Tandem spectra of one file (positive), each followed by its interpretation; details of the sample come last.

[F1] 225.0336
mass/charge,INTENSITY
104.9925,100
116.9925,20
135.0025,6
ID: Formula candidates: C7H14O4PS+ (score 0.25, explains 73%). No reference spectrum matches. tR 7.5 min.

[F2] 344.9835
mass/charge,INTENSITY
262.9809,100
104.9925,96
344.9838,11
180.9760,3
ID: Formula candidates: C7H7N4NaO9P+ (score 0.12, explains 91%). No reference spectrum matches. tR 7.4 min.

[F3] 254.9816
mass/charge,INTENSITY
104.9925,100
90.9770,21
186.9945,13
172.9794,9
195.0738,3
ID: Reads as salt cluster ion (C5H7O6Na4+). Confidence 0.97. tR 8.5 min.

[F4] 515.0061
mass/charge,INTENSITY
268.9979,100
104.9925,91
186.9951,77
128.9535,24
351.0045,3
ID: Formula candidates: C12H18N2NaO15P2+ (score 0.09, explains 93%). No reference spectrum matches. tR 8.4 min.

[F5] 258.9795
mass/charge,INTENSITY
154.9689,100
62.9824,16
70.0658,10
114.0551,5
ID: No formula scored well. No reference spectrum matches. tR 12.0 min.

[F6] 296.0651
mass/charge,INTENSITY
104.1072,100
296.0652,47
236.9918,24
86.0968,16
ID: Precursor loses C3H9N to 236.9918. [M+K]+ of C8H20NO6P, probably Glycero-3-phosphocholine, C[N+](C)(C)CCOP(=O)([O-])OCC(O)CO. Likely class: Glycerophospholipids. Confidence 0.87. tR 9.8 min.
Possible structures for C8H20NO6P [M+K]+ (probability): Glycero-3-phosphocholine, C[N+](C)(C)CCOP(=O)([O-])OCC(O)CO: 0.87; not listed: 0.13

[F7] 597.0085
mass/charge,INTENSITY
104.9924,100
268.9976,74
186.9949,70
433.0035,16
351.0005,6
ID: Reads as salt cluster ion (C14H21O14Na8+). Confidence 0.94. tR 7.4 min.

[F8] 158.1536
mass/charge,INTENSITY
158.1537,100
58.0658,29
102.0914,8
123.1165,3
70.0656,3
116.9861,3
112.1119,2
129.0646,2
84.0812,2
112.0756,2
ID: Precursor loses H2O + NH3 to 123.1165, C4H8 to 102.0914. [M+H]+ of C9H19NO; best candidate, uncertain: 2,2,6,6-Tetramethyl-4-piperidinol, CC1(C)CC(O)CC(C)(C)N1. Confidence 0.68. tR 8.8 min.
Possible structures for C9H19NO [M+H]+ (probability): 2,2,6,6-Tetramethyl-4-piperidinol, CC1(C)CC(O)CC(C)(C)N1: 0.68; not listed: 0.32

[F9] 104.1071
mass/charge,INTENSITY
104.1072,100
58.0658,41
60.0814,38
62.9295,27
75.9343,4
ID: Precursor loses C2H6O to 58.0658. [M]+ of C5H14NO; probably Choline, C[N+](C)(C)CCO or a near isomer. Likely class: Organonitrogen compounds. Confidence 0.82. tR 12.6 min.
Possible structures for C5H14NO [M]+ (probability): Choline, C[N+](C)(C)CCO: 0.45; not listed: 0.55

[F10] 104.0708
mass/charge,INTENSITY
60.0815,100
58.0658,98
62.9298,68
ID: Precursor loses CO2 to 60.0815, CH2O2 to 58.0658. C4H10NO2+; most likely C4H9NO2 as [M+H]+. No structure assigned. Confidence 0.86. tR 11.0 min.
Possible structures for C4H9NO2 [M+H]+ (probability): N-Ethylglycine, CCNCC(=O)O: 0.12; 2-aminobutyric acid, CCC(N)C(=O)O: 0.11; Dimethylglycine, CN(C)CC(=O)O: 0.06; Methyl L-alaninate, COC(=O)C(C)N: 0.04; not listed: 0.67

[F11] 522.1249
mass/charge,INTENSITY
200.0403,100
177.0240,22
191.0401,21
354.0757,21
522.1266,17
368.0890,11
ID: Formula candidates: C27H21N3NaO7+ (score 0.14, explains 100%). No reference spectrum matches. tR 9.2 min.

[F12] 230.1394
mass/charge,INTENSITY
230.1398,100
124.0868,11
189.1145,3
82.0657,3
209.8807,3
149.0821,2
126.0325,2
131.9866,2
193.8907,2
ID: Composition C12H16N5+; not identified further. Likely class: Diazines. A better scan would help confirm this. Confidence 0.92. tR 11.4 min.

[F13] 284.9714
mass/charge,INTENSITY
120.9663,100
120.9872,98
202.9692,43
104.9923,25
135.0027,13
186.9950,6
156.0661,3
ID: Likely inorganic or metal-containing ion. Confidence 0.80. tR 7.4 min.

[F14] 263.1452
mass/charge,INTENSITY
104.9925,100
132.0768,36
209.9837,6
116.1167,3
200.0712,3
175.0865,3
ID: [2M+H]+ of C4H9N3O2, probably Creatine, CN(CC(=O)O)C(=N)N. Likely class: Carboxylic acids and derivatives. Another ion of the same compound would help confirm this. Confidence 0.74. tR 8.3 min.

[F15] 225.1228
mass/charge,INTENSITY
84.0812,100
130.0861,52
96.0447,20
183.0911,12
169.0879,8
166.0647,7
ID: Fragment formulas: 130.0861 C6H12NO2+, 84.0812 C5H10N+. Composition C11H17N2O3+; not identified further. Likely class: Carboxylic acids and derivatives. Confidence 1.00. tR 12.0 min.
Possible structures (probability): 2-amino-6-(3-hydroxypyridin-1-ium-1-yl)hexanoic acid, NC(CCCC[n+]1cccc(O)c1)C(=O)O as [M]+: 0.30; NC(CCCCn1ccc(=O)cc1)C(=O)O as [M+H]+ (in silico): 0.04; not listed: 0.66

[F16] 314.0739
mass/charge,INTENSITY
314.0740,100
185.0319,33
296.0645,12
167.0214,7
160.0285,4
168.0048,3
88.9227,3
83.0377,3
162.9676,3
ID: Precursor loses H2O to 296.0645, C5H7NO3 to 185.0319. [M+K]+ of C10H17N3O6; best candidate, uncertain: gamma-Glutamylglutamine, NC(=O)CCC(NC(=O)CCC(N)C(=O)O)C(=O)O. Likely class: Carboxylic acids and derivatives. Another ion of the same compound would help confirm this. Confidence 0.66. tR 11.0 min.

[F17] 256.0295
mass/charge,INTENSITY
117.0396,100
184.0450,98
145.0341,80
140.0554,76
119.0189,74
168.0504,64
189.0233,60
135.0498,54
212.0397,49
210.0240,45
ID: Precursor loses CO2 to 212.0397, CH2O2 to 210.0240. No formula scored well. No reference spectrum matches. tR 12.1 min.

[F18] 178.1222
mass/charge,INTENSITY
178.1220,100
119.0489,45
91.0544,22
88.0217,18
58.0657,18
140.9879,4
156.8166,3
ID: Precursor loses C3H9N to 119.0489. [M]+ of C11H16NO; best candidate, uncertain: trimethyl(phenacyl)azanium, C[N+](C)(C)CC(=O)c1ccccc1. Confidence 0.51. tR 12.2 min.
Possible structures for C11H16NO [M]+ (probability): trimethyl(phenacyl)azanium, C[N+](C)(C)CC(=O)c1ccccc1: 0.51; not listed: 0.49

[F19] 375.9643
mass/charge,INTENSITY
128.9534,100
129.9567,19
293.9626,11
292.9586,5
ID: Likely inorganic or metal-containing ion. Confidence 0.65. tR 7.7 min.

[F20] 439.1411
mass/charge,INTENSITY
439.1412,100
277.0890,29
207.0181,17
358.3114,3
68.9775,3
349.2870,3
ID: Precursor loses C6H10O5 to 277.0890. Best ion formula, uncertain: C15H28NaO13+. Confidence 0.54. tR 11.1 min.
Possible structures for C15H28O13 [M+Na]+ (probability): OCC(O)COC1OC(CO)C(OC2OC(CO)C(O)C(O)C2O)C(O)C1O: 0.22; OCC(O)COC1OC(C(O)CO)C(O)C1OC1OC(CO)C(O)C(O)C1O: 0.03; not listed: 0.75

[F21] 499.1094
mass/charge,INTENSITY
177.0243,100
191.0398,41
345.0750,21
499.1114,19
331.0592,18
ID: Formula candidates: C25H20N2NaO8+ (score 0.27, explains 96%). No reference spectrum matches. tR 9.2 min.

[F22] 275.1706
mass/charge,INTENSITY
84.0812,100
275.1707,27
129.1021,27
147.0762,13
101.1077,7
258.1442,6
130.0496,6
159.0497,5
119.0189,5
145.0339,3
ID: Tentatively Lys-Gln, NCCCCC(N)C(=O)NC(CCC(N)=O)C(=O)O or a related isomer (C11H22N4O4, [M+H]+). Likely class: Carboxylic acids and derivatives. Confidence 0.59. tR 12.0 min.
Possible structures for C11H22N4O4 [M+H]+ (probability): Lys-Gln, NCCCCC(N)C(=O)NC(CCC(N)=O)C(=O)O: 0.59; not listed: 0.41

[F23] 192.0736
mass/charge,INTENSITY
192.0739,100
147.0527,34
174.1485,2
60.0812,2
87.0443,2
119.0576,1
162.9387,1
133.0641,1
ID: Precursor loses CH3NO to 147.0527. Fragment formulas: 147.0527 C6H8N2NaO+, 87.0443 C4H7O2+, 60.0812 C3H10N+. Tentatively 1-Methyl-L-histidine, Cn1cnc(CC(N)C(=O)O)c1 or a related isomer (C7H11N3O2, [M+Na]+). Likely class: Carboxylic acids and derivatives. Confidence 0.59. tR 8.7 min.
Possible structures for C7H11N3O2 [M+Na]+ (probability): 1-Methyl-L-histidine, Cn1cnc(CC(N)C(=O)O)c1: 0.29; 3-methylhistidine, Cn1cncc1CC(N)C(=O)O: 0.05; not listed: 0.66

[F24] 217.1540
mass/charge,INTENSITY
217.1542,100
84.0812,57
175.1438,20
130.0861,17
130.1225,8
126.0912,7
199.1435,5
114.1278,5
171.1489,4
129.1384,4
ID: Precursor loses C2H2O to 175.1438, C3H9NO2 to 126.0912. [M+H]+ of C10H20N2O3; best candidate, uncertain: N2-acetyl,N6,N6-dimethyllysine, CC(=O)NC(CCCCN(C)C)C(=O)O. Likely class: Carboxylic acids and derivatives. Confidence 0.69. tR 9.7 min.
Possible structures for C10H20N2O3 [M+H]+ (probability): N2-acetyl,N6,N6-dimethyllysine, CC(=O)NC(CCCCN(C)C)C(=O)O: 0.69; not listed: 0.31

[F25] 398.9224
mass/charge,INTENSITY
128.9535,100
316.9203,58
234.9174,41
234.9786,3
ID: Likely inorganic or metal-containing ion. Confidence 0.80. tR 8.1 min.

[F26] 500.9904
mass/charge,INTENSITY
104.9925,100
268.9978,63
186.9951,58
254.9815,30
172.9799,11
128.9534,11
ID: Formula candidates: C11H16N2NaO15P2+ (score 0.18, explains 88%). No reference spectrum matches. tR 8.2 min.

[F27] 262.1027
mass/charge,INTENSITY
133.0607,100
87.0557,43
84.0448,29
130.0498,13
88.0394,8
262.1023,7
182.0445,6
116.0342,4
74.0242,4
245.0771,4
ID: Precursor loses C5H7NO3 to 133.0607. [M+H]+ of C9H15N3O6, probably gamma-Glutamylasparagine, NC(=O)CC(NC(=O)CCC(N)C(=O)O)C(=O)O. Likely class: Carboxylic acids and derivatives. Confidence 0.72. tR 11.3 min.
Possible structures for C9H15N3O6 [M+H]+ (probability): gamma-Glutamylasparagine, NC(=O)CC(NC(=O)CCC(N)C(=O)O)C(=O)O: 0.72; glu-asn, NC(=O)CC(NC(=O)C(N)CCC(=O)O)C(=O)O: 0.03; not listed: 0.25

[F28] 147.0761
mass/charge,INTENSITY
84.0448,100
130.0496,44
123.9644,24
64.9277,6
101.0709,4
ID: Precursor loses NH3 to 130.0496. [M+H]+ of C5H10N2O3, probably Glutamine, NC(=O)CCC(N)C(=O)O. Likely class: Carboxylic acids and derivatives. Confidence 0.73. tR 10.6 min.
Possible structures for C5H10N2O3 [M+H]+ (probability): Glutamine, NC(=O)CCC(N)C(=O)O: 0.73; not listed: 0.27

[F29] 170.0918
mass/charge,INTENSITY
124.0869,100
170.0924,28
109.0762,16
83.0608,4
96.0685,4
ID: Precursor loses CH2O2 to 124.0869. Fragment formulas: 124.0869 C6H10N3+, 109.0762 C6H9N2+. [M+H]+ of C7H11N3O2; probably 1-Methyl-L-histidine, Cn1cnc(CC(N)C(=O)O)c1 or a near isomer. Likely class: Carboxylic acids and derivatives. Confidence 0.75. tR 10.0 min.
Possible structures for C7H11N3O2 [M+H]+ (probability): 1-Methyl-L-histidine, Cn1cnc(CC(N)C(=O)O)c1: 0.39; 3-methylhistidine, Cn1cncc1CC(N)C(=O)O: 0.04; not listed: 0.57

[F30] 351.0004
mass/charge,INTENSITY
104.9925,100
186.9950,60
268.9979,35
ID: Reads as salt cluster ion (C8H12O8Na5+). Confidence 0.88. tR 7.4 min.

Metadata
Organism or sample type: Homo sapiens
Mass spectrometer: Q-Exactive HF
Time: before training
Treatment: before mindfulness training (control)
Title: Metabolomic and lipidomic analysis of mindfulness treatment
